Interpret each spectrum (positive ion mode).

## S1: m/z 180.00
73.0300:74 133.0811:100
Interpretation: Likely inorganic or metal-containing ion. A better scan would help confirm this. RT = 11.9 min

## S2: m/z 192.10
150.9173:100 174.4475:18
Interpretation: Likely inorganic or metal-containing ion. A better scan would help confirm this. RT = 11.8 min

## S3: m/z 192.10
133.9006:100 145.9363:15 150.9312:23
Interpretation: Likely inorganic or metal-containing ion. A better scan would help confirm this. RT = 12.0 min

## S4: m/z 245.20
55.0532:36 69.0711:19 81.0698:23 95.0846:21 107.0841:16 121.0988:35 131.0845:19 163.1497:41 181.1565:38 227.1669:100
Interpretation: Likely inorganic or metal-containing ion. A better scan would help confirm this. RT = 12.0 min

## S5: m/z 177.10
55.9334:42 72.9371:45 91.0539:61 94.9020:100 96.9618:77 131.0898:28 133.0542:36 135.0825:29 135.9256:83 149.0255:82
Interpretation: Likely inorganic or metal-containing ion. A better scan would help confirm this. RT = 11.9 min

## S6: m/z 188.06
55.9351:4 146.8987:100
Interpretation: Likely inorganic or metal-containing ion. A better scan would help confirm this. RT = 12.1 min

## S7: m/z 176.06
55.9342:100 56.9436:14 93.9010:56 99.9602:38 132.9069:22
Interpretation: Likely inorganic or metal-containing ion. A better scan would help confirm this. RT = 11.8 min

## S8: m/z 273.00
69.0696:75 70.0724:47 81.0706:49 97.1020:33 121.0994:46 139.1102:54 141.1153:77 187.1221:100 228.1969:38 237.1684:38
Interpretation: Likely inorganic or metal-containing ion. A better scan would help confirm this. RT = 11.8 min

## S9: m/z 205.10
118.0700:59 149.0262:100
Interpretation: Likely inorganic or metal-containing ion. A better scan would help confirm this. RT = 11.9 min

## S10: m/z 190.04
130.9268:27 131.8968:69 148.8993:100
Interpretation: Likely inorganic or metal-containing ion. A better scan would help confirm this. RT = 11.9 min

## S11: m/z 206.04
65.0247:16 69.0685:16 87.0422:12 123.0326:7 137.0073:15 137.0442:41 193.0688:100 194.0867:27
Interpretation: Likely inorganic or metal-containing ion. A better scan would help confirm this. The spectrum may be mixed. RT = 12.1 min

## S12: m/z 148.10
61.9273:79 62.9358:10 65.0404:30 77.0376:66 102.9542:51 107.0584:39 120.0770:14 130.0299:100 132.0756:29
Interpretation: Likely inorganic or metal-containing ion. A better scan would help confirm this. RT = 11.9 min

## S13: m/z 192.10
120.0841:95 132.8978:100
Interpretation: Likely inorganic or metal-containing ion. A better scan would help confirm this. RT = 12.1 min

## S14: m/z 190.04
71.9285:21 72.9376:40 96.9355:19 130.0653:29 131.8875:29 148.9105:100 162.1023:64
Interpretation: Likely inorganic or metal-containing ion. A better scan would help confirm this. RT = 11.9 min

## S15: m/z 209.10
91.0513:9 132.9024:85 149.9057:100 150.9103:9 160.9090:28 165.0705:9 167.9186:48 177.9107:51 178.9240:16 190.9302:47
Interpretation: Likely inorganic or metal-containing ion. RT = 11.9 min

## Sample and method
Organism or sample type: Mus musculus
MS platform: ABI Sciex 5600 TripleTOF
Run details: genotype: Ahr heterozygous (Ahr+/-); treatment: none (chow diet); material: serum; chromatography: Reversed phase; ACQUITY UPLC BEH C18 (100 x 2.1mm,1.7um)
Project: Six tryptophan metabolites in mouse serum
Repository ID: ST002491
